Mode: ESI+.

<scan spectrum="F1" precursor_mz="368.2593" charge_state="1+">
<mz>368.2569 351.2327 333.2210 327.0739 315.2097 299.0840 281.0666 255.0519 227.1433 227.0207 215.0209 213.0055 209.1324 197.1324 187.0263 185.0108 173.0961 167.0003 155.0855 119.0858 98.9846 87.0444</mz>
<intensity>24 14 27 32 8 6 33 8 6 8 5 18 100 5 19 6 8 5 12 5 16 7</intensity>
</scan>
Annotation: Ion formula probably C24H34NO2+. This ion alone may not settle the call. Elutes at 336 s.
Peak assignments: 368.2569 precursor | 351.2327 C24H31O2+ loss of NH3 | 333.2210 C24H29O+ loss of H2O + NH3 | 227.1433 C16H19O+ | 209.1324 C16H17+ | 197.1324 C15H17+ | 173.0961 C12H13O+ | 155.0855 C12H11+ | 119.0858 C9H11+ | 87.0444 C4H7O2+

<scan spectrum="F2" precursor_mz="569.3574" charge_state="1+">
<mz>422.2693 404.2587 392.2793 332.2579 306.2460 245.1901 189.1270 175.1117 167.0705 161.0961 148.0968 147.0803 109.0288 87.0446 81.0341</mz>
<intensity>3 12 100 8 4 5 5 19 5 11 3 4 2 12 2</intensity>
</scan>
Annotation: Fragments with one fitting formula: 87.0446 C4H7O2+. Ranked ion formulas (unconfirmed): C33H49N2O6+ (96% of fragment height). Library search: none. Elutes at 348 s.

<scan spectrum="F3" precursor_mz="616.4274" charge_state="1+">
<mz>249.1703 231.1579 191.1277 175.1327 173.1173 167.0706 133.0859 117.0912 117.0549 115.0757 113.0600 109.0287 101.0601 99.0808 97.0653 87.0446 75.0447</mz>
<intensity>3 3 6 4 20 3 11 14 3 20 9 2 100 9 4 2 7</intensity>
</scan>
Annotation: Fragments with one fitting formula: 173.1173 C9H17O3+, 133.0859 C6H13O3+, 117.0912 C6H13O2+, 115.0757 C6H11O2+, 113.0600 C6H9O2+, 101.0601 C5H9O2+, 99.0808 C6H11O+, 75.0447 C3H7O2+. Ranked ion formulas (unconfirmed): C29H62NO12+ (92% of fragment height). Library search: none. Elutes at 351 s.

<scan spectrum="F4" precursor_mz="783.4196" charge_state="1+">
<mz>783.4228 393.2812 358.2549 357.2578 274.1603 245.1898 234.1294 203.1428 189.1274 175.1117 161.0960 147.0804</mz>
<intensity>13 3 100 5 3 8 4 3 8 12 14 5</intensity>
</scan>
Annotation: Ion formula probably C44H60N2NaO9+. This ion alone may not settle the call. Elutes at 352 s.
Peak assignments: 783.4228 precursor | 358.2549 C26H32N+ | 357.2578 C27H33+ | 245.1898 C17H25O+ | 189.1274 C13H17O+ | 175.1117 C12H15O+ | 161.0960 C11H13O+ | 147.0804 C10H11O+

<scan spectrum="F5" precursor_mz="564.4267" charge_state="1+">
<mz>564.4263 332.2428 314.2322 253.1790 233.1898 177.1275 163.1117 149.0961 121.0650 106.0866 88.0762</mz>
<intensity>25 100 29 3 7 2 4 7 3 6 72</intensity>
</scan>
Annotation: Ranked ion formulas (unconfirmed): C33H58NO6+ (94% of fragment height). Under C33H58NO6+: assigned ions: 332.2428 C17H34NO5+, 314.2322 C17H32NO4+, 233.1898 C16H25O+, 163.1117 C11H15O+, 149.0961 C10H13O+. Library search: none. Elutes at 362 s.

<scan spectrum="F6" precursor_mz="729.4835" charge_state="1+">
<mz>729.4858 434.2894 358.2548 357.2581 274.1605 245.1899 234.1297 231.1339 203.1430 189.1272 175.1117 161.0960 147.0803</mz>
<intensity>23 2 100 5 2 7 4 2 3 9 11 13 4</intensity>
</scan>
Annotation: Ranked ion formulas (unconfirmed): C45H65N2O6+ (89% of fragment height). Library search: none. Elutes at 363 s.

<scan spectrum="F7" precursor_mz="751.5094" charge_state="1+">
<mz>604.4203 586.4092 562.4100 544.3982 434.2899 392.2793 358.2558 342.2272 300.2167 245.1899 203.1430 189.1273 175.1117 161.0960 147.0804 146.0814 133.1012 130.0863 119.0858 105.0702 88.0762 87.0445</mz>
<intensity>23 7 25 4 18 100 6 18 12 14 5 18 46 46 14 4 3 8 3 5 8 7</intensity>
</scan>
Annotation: Fragments with one fitting formula: 130.0863 C6H12NO2+, 88.0762 C4H10NO+, 87.0445 C4H7O2+. Ranked ion formulas (unconfirmed): C41H71N2O10+ (97% of fragment height). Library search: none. Elutes at 363 s.

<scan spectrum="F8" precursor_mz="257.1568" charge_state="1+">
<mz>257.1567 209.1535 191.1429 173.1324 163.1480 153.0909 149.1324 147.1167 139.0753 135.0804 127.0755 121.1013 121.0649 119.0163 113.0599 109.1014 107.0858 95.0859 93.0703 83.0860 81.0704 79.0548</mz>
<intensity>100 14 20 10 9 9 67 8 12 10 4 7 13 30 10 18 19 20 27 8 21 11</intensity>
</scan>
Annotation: Ion formula probably C14H25O2S+. Elutes at 364 s.
Peak assignments: 257.1567 precursor | 209.1535 C13H21O2+ loss of CH4S | 191.1429 C13H19O+ loss of CH6OS | 173.1324 C13H17+ loss of CH8O2S | 163.1480 C12H19+ loss of C2H6O2S | 153.0909 C9H13O2+ | 149.1324 C11H17+ | 147.1167 C11H15+ | 139.0753 C8H11O2+ | 135.0804 C9H11O+ | 127.0755 C7H11O2+ | 121.1013 C9H13+ | 121.0649 C8H9O+ | 119.0163 C4H7O2S+ | 113.0599 C6H9O2+ | 109.1014 C8H13+ | 107.0858 C8H11+ | 95.0859 C7H11+ | 93.0703 C7H9+ | 83.0860 C6H11+ | 81.0704 C6H9+ | 79.0548 C6H7+

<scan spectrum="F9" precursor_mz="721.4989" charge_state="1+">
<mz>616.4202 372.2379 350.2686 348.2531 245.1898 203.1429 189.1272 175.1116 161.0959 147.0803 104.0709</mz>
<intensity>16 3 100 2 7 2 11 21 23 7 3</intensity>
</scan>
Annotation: Ranked ion formulas (unconfirmed): C40H69N2O9+ (97% of fragment height). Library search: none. Elutes at 368 s.

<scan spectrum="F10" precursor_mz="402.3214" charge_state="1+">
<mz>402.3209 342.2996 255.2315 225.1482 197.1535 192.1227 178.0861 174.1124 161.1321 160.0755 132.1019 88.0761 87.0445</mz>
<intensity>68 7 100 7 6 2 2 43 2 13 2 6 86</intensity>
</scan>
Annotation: C22H44NO5+; most likely C22H43NO5 as [M+H]+. No structure assigned. Elutes at 369 s.
Peak assignments: 402.3209 precursor | 342.2996 C20H40NO3+ loss of C2H4O2 | 255.2315 C16H31O2+ | 197.1535 C12H21O2+ | 174.1124 C8H16NO3+ | 160.0755 C10H10NO+ | 88.0761 C4H10NO+ | 87.0445 C4H7O2+
Candidates for C22H43NO5 [M+H]+, with the chance of each: CCCCCCCCCCCCCC(=O)OCCN(CCO)CCOC(C)=O (in silico) (0.16) | not listed (0.84)

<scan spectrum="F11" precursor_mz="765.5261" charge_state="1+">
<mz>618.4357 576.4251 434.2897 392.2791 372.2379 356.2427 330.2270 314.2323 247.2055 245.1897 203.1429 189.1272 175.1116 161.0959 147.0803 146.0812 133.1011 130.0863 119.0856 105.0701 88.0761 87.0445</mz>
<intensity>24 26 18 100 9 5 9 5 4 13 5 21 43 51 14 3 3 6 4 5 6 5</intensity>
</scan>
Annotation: Ion formula probably C42H73N2O10+. Elutes at 369 s.
Peak assignments: 618.4357 C36H60NO7+ | 576.4251 C34H58NO6+ | 434.2897 C25H40NO5+ | 392.2791 C23H38NO4+ | 372.2379 C19H34NO6+ | 356.2427 C19H34NO5+ | 330.2270 C17H32NO5+ | 314.2323 C17H32NO4+ | 245.1897 C17H25O+ | 203.1429 C14H19O+ | 189.1272 C13H17O+ | 175.1116 C12H15O+ | 161.0959 C11H13O+ | 147.0803 C10H11O+ | 130.0863 C6H12NO2+ | 105.0701 C8H9+ | 88.0761 C4H10NO+ | 87.0445 C4H7O2+

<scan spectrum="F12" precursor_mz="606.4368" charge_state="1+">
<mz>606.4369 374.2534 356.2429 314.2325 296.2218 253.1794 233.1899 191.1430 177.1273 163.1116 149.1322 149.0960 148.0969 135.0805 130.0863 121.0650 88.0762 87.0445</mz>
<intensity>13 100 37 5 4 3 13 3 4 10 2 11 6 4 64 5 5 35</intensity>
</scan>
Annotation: Ion formula probably C35H60NO7+. Elutes at 380 s.
Peak assignments: 606.4369 precursor | 374.2534 C19H36NO6+ | 356.2429 C19H34NO5+ | 314.2325 C17H32NO4+ | 233.1899 C16H25O+ | 177.1273 C12H17O+ | 163.1116 C11H15O+ | 149.0960 C10H13O+ | 148.0969 C6H14NO3+ | 130.0863 C6H12NO2+ | 121.0650 C8H9O+ | 88.0762 C4H10NO+ | 87.0445 C4H7O2+

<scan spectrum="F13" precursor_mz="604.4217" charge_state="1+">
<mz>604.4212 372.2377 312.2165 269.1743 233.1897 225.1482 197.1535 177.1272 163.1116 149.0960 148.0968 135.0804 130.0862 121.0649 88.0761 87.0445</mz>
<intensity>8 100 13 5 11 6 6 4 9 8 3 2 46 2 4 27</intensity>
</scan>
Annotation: Ranked ion formulas (unconfirmed): C35H58NO7+ (100% of fragment height). Under C35H58NO7+: assigned ions: 372.2377 C19H34NO6+, 312.2165 C17H30NO4+, 269.1743 C15H25O4+, 233.1897 C16H25O+, 225.1482 C13H21O3+, 197.1535 C12H21O2+, 163.1116 C11H15O+, 149.0960 C10H13O+, 130.0862 C6H12NO2+, 87.0445 C4H7O2+. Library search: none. Elutes at 383 s.

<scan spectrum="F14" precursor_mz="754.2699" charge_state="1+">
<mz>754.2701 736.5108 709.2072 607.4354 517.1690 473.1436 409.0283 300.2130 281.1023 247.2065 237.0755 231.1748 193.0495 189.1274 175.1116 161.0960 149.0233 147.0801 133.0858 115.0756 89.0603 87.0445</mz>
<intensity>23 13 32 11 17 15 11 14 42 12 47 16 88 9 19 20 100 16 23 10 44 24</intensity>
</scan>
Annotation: Fragments with one fitting formula: 133.0858 C6H13O3+, 115.0756 C6H11O2+, 89.0603 C4H9O2+, 87.0445 C4H7O2+. Possible markers: 133.0858 (polyethylene glycol unit), 89.0603 (polyethylene glycol unit). Ranked ion formulas (unconfirmed): C38H44NO15+ (84% of fragment height). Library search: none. Elutes at 391 s.

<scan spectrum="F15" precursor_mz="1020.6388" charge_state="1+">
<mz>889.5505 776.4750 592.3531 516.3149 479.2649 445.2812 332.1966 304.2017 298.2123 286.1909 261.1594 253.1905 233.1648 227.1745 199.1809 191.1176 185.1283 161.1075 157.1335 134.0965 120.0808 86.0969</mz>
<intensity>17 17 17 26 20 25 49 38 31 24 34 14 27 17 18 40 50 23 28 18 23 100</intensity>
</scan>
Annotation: Fragments with one fitting formula: 161.1075 C10H13N2+, 157.1335 C8H17N2O+, 134.0965 C9H12N+, 120.0808 C8H10N+, 86.0969 C5H12N+. Possible markers: 120.0808 (phenylalanine immonium), 86.0969 (leucine or isoleucine immonium). No confident formula. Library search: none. Elutes at 398 s.

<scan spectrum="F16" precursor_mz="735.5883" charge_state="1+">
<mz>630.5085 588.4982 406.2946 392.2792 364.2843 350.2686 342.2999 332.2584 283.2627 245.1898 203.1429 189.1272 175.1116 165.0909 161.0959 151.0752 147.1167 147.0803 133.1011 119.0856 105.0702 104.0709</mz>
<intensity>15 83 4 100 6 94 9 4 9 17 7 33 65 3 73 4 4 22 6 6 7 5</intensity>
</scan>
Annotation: Ranked ion formulas (unconfirmed): C43H79N2O7+ (100% of fragment height). Under C43H79N2O7+: peaks explained: 630.5085 C39H68NO5+, 588.4982 C37H66NO4+, 406.2946 C24H40NO4+, 392.2792 C23H38NO4+, 364.2843 C22H38NO3+, 350.2686 C21H36NO3+, 342.2999 C20H40NO3+, 283.2627 C18H35O2+, 245.1898 C17H25O+, 203.1429 C14H19O+, 189.1272 C13H17O+, 175.1116 C12H15O+, 161.0959 C11H13O+, 151.0752 C9H11O2+, 147.1167 C11H15+, 147.0803 C10H11O+, 133.1011 C10H13+, 119.0856 C9H11+, 105.0702 C8H9+, 104.0709 C4H10NO2+. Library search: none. Elutes at 404 s.

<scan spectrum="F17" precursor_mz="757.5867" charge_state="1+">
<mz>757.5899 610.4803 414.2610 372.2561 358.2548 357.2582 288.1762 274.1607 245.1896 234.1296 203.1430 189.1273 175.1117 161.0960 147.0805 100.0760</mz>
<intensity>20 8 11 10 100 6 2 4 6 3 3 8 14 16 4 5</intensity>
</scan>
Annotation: Ranked ion formulas (unconfirmed): C42H82N2O7P+ (96% of fragment height). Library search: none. Elutes at 406 s.

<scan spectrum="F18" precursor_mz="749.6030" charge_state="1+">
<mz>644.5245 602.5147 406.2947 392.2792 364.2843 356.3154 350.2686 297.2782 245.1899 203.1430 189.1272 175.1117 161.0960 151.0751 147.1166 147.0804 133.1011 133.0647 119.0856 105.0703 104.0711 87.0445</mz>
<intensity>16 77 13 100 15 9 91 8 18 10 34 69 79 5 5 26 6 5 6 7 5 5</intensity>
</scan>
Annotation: Ion formula probably C44H81N2O7+. Elutes at 408 s.
Peak assignments: 644.5245 C40H70NO5+ | 602.5147 C38H68NO4+ | 406.2947 C24H40NO4+ | 392.2792 C23H38NO4+ | 364.2843 C22H38NO3+ | 356.3154 C21H42NO3+ | 350.2686 C21H36NO3+ | 297.2782 C19H37O2+ | 245.1899 C17H25O+ | 203.1430 C14H19O+ | 189.1272 C13H17O+ | 175.1117 C12H15O+ | 161.0960 C11H13O+ | 151.0751 C9H11O2+ | 147.1166 C11H15+ | 147.0804 C10H11O+ | 133.1011 C10H13+ | 133.0647 C9H9O+ | 119.0856 C9H11+ | 105.0703 C8H9+ | 104.0711 C4H10NO2+ | 87.0445 C4H7O2+

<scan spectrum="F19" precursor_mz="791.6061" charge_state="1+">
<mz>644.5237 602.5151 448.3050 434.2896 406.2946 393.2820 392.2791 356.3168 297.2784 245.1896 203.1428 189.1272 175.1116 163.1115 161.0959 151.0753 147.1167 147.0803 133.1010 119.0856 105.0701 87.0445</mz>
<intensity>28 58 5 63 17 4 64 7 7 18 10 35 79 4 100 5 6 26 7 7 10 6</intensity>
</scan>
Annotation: Fragments with one fitting formula: 147.1167 C11H15+, 133.1010 C10H13+, 119.0856 C9H11+, 105.0701 C8H9+, 87.0445 C4H7O2+. No confident formula. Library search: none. Elutes at 409 s.

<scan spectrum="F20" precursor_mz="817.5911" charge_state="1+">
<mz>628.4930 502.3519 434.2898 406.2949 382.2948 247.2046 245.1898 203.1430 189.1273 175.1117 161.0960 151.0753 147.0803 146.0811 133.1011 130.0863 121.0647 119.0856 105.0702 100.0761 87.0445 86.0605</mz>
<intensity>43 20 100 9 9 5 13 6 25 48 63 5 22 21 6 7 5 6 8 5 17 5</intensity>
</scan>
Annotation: Fragments with one fitting formula: 146.0811 C6H12NO3+, 133.1011 C10H13+, 130.0863 C6H12NO2+, 119.0856 C9H11+, 105.0702 C8H9+, 100.0761 C5H10NO+, 87.0445 C4H7O2+, 86.0605 C4H8NO+. No confident formula. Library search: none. Elutes at 413 s.

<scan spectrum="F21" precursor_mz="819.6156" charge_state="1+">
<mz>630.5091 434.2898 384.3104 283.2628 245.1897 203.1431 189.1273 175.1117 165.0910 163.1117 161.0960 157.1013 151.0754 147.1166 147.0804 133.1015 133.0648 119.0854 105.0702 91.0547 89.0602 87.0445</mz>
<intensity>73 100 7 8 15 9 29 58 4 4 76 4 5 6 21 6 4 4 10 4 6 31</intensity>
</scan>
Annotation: Fragments with one fitting formula: 147.1166 C11H15+, 133.1015 C10H13+, 105.0702 C8H9+, 89.0602 C4H9O2+, 87.0445 C4H7O2+. No confident formula. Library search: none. Elutes at 423 s.

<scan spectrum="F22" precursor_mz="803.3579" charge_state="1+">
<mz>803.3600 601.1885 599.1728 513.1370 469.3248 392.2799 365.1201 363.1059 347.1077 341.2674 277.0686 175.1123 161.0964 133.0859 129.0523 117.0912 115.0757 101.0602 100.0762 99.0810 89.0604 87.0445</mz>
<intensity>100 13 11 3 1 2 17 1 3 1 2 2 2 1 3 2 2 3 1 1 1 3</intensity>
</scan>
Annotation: Fragments with one fitting formula: 133.0859 C6H13O3+, 117.0912 C6H13O2+, 115.0757 C6H11O2+, 101.0602 C5H9O2+, 100.0762 C5H10NO+, 99.0810 C6H11O+, 89.0604 C4H9O2+, 87.0445 C4H7O2+. No confident formula. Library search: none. Elutes at 426 s.

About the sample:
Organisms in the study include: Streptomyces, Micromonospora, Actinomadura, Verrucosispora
Acquired on: Q Exactive
Sample: time: 7 days; method: Q Exactive, C18, positive mode; medium: medium A1; extract: ethyl acetate; strain: PTE-006; material: bacterial culture crude extract
Title: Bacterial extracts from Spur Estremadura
